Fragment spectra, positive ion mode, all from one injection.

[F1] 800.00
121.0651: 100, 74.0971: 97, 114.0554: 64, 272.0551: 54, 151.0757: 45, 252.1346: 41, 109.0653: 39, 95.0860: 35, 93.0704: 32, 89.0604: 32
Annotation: Low-mass fragments fit 151.0757 C9H11O2+, 121.0651 C8H9O+, 114.0554 C5H8NO2+, 109.0653 C7H9O+, 95.0860 C7H11+, 93.0704 C7H9+, 89.0604 C4H9O2+, 74.0971 C4H12N+. Possible markers: 89.0604 (polyethylene glycol unit). Retention 9.0 min.

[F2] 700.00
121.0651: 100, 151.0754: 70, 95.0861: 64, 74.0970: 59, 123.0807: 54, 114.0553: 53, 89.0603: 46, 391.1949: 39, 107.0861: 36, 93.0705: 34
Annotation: Low-mass fragments fit 123.0807 C8H11O+, 121.0651 C8H9O+, 114.0553 C5H8NO2+, 107.0861 C8H11+, 95.0861 C7H11+, 93.0705 C7H9+, 89.0603 C4H9O2+, 74.0970 C4H12N+. Possible markers: 89.0603 (polyethylene glycol unit). Retention 9.0 min.

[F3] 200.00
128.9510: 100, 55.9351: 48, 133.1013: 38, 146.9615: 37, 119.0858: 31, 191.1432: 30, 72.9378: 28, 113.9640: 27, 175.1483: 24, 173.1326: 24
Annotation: Likely inorganic or metal-containing ion. A better scan would help confirm this. Retention 9.2 min.

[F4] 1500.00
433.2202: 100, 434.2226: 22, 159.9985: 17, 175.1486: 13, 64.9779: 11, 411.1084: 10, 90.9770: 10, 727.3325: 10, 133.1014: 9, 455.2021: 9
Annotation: Low-mass fragments fit 133.1014 C10H13+. Retention 9.2 min.

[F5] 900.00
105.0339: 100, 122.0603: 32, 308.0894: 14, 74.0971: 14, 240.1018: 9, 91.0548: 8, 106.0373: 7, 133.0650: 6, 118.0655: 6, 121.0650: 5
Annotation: Low-mass fragments fit 122.0603 C7H8NO+, 121.0650 C8H9O+, 118.0655 C8H8N+, 91.0548 C7H7+, 74.0971 C4H12N+. Retention 9.4 min.

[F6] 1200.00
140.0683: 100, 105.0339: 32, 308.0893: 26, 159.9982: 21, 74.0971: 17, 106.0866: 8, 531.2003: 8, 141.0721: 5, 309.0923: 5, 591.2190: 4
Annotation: Low-mass fragments fit 106.0866 C4H12NO2+, 74.0971 C4H12N+. Retention 9.4 min.

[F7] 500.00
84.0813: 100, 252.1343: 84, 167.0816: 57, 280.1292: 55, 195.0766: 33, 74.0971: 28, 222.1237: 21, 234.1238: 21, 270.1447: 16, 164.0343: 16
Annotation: Low-mass fragments fit 167.0816 C8H11N2O2+, 84.0813 C5H10N+, 74.0971 C4H12N+. Possible markers: 84.0813 (lysine or pipecolate immonium). Retention 9.6 min.

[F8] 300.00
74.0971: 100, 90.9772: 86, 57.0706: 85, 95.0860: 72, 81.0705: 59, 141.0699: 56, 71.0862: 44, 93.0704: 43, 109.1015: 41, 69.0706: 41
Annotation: Low-mass fragments fit 95.0860 C7H11+, 93.0704 C7H9+, 81.0705 C6H9+, 74.0971 C4H12N+, 71.0862 C5H11+, 69.0706 C5H9+. Retention 9.7 min.

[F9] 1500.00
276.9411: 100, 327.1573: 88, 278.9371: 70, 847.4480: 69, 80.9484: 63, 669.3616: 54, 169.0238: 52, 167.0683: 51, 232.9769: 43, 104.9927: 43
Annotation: No confident match or formula. Retention 9.8 min.

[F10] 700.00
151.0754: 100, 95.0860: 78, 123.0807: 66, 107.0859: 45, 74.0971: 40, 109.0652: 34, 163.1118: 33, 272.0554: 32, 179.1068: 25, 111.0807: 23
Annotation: Low-mass fragments fit 163.1118 C11H15O+, 123.0807 C8H11O+, 111.0807 C7H11O+, 109.0652 C7H9O+, 107.0859 C8H11+, 95.0860 C7H11+, 74.0971 C4H12N+. Retention 9.8 min.

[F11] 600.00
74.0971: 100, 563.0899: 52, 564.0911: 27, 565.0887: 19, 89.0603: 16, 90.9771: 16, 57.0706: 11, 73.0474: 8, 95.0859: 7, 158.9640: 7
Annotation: Low-mass fragments fit 95.0859 C7H11+, 89.0603 C4H9O2+, 74.0971 C4H12N+. Possible markers: 89.0603 (polyethylene glycol unit). Retention 9.9 min.

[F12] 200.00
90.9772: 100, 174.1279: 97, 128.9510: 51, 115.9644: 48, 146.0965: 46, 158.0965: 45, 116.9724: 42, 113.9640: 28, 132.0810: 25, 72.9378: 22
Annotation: Unassigned. Retention 9.9 min.

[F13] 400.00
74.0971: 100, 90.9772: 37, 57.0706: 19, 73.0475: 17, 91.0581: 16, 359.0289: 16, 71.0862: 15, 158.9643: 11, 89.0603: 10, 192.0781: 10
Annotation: Low-mass fragments fit 89.0603 C4H9O2+, 74.0971 C4H12N+. Retention 9.9 min.

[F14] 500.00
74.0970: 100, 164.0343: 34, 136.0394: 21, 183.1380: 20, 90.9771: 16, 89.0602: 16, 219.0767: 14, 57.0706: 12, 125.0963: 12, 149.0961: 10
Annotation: Low-mass fragments fit 149.0961 C10H13O+, 125.0963 C8H13O+, 89.0602 C4H9O2+, 74.0970 C4H12N+. Possible markers: 89.0602 (polyethylene glycol unit). Retention 10.0 min.

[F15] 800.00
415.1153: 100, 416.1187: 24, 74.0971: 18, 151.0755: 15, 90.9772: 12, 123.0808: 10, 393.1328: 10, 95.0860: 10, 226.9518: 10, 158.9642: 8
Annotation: Low-mass fragments fit 123.0808 C8H11O+, 95.0860 C7H11+, 74.0971 C4H12N+. Retention 10.1 min.

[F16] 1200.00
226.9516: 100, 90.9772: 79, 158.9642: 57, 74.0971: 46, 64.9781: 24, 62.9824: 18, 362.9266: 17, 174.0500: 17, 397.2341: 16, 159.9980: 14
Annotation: Low-mass fragments fit 74.0971 C4H12N+. Retention 10.2 min.

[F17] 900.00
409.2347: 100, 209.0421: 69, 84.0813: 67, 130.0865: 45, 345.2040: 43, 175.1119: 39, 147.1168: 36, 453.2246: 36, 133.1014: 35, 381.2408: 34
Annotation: Low-mass fragments fit 147.1168 C11H15+, 133.1014 C10H13+, 130.0865 C6H12NO2+, 84.0813 C5H10N+. Possible markers: 84.0813 (lysine or pipecolate immonium). Retention 10.3 min.

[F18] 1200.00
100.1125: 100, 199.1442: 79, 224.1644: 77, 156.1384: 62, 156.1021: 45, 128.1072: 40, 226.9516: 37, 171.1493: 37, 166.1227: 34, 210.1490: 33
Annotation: Low-mass fragments fit 171.1493 C9H19N2O+, 166.1227 C10H16NO+, 156.1384 C9H18NO+, 156.1021 C8H14NO2+, 128.1072 C7H14NO+, 100.1125 C6H14N+. Retention 10.5 min.

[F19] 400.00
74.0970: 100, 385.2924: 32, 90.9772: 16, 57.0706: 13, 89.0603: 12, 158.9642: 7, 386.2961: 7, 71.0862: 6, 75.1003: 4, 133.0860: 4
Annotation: Likely siloxane background ion. A better scan would help confirm this. Retention 10.5 min.

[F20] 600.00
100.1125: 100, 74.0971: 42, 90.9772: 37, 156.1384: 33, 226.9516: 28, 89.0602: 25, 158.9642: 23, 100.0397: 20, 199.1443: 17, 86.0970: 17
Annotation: Low-mass fragments fit 156.1384 C9H18NO+, 100.1125 C6H14N+, 100.0397 C4H6NO2+, 89.0602 C4H9O2+, 86.0970 C5H12N+, 74.0971 C4H12N+. Possible markers: 89.0602 (polyethylene glycol unit), 86.0970 (leucine or isoleucine immonium). Retention 10.5 min.

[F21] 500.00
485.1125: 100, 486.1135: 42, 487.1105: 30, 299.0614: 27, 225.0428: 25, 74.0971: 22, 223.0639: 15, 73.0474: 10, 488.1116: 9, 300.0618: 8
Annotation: Low-mass fragments fit 74.0971 C4H12N+. Retention 10.6 min.

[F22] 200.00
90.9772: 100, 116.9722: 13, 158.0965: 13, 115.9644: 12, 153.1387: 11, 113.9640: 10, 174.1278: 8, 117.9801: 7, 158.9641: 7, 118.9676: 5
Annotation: No confident match or formula. Retention 10.6 min.

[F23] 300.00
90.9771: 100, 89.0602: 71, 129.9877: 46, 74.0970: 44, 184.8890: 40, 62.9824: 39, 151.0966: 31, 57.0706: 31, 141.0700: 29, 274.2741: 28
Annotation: Low-mass fragments fit 89.0602 C4H9O2+, 74.0970 C4H12N+. Possible markers: 89.0602 (polyethylene glycol unit). Retention 10.7 min.

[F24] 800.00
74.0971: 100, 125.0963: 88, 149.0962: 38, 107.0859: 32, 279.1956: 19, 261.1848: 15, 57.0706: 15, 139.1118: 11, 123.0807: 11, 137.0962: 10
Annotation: Low-mass fragments fit 149.0962 C10H13O+, 139.1118 C9H15O+, 137.0962 C9H13O+, 125.0963 C8H13O+, 123.0807 C8H11O+, 107.0859 C8H11+, 74.0971 C4H12N+. Retention 10.9 min.

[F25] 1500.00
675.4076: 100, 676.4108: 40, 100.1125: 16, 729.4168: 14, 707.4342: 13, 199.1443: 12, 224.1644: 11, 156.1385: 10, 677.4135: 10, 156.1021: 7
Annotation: Low-mass fragments fit 156.1385 C9H18NO+, 156.1021 C8H14NO2+, 100.1125 C6H14N+. Retention 10.9 min.

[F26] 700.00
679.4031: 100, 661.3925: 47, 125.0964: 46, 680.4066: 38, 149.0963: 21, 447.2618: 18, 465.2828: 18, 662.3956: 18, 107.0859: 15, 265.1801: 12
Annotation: Low-mass fragments fit 149.0963 C10H13O+, 125.0964 C8H13O+, 107.0859 C8H11+. Retention 11.0 min.

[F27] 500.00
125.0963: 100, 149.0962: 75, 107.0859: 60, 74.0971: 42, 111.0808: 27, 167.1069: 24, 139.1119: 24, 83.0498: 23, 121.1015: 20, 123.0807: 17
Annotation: Low-mass fragments fit 149.0962 C10H13O+, 139.1119 C9H15O+, 125.0963 C8H13O+, 123.0807 C8H11O+, 121.1015 C9H13+, 111.0808 C7H11O+, 107.0859 C8H11+, 83.0498 C5H7O+, 74.0971 C4H12N+. Retention 11.5 min.

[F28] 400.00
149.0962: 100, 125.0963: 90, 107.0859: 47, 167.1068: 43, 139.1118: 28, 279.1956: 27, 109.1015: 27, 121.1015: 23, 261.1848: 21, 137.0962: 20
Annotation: Likely inorganic or metal-containing ion. A better scan would help confirm this. Retention 11.5 min.

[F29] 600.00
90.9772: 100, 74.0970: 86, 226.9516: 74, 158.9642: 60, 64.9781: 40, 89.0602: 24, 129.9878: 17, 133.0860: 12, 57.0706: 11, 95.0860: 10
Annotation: Low-mass fragments fit 133.0860 C6H13O3+, 95.0860 C7H11+, 89.0602 C4H9O2+, 74.0970 C4H12N+. Possible markers: 89.0602 (polyethylene glycol unit). Retention 11.6 min.

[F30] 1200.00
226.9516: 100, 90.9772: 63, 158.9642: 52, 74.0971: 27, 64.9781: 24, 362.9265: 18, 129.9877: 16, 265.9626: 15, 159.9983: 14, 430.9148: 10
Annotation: Reads as salt cluster ion (C28H39NO26F3Na13K+). Retention 11.6 min.

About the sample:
Mass spectrometer: Q Exactive HF
Preparation in this study: Natural product mixture at 5 ug/mL; Q Exactive HF; acquisition modes DDA, DIA (SWATH-like) and AIF.
This injection: method: data-independent acquisition (DIA/SWATH), Q Exactive HF; run type: standard; material: mixture of natural product standards; dose: 5 ug/mL
Title: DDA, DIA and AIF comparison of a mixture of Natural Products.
Keywords: DDA MS/MS, DIA, AIF, Natural Products
